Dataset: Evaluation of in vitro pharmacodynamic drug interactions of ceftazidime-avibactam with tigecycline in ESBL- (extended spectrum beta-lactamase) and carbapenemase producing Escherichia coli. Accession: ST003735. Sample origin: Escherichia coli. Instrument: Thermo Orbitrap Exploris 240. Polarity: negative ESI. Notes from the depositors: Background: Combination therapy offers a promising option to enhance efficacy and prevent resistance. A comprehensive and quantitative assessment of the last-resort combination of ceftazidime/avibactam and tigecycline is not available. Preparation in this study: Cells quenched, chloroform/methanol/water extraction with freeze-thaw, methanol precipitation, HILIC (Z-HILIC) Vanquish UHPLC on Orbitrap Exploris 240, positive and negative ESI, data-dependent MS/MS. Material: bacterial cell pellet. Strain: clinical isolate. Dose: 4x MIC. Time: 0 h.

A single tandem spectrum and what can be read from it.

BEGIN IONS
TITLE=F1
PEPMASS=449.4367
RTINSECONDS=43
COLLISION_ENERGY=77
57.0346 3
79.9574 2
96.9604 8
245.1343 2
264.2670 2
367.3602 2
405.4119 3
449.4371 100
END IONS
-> The ion is C30H57O2-. This scan alone may not settle the call.
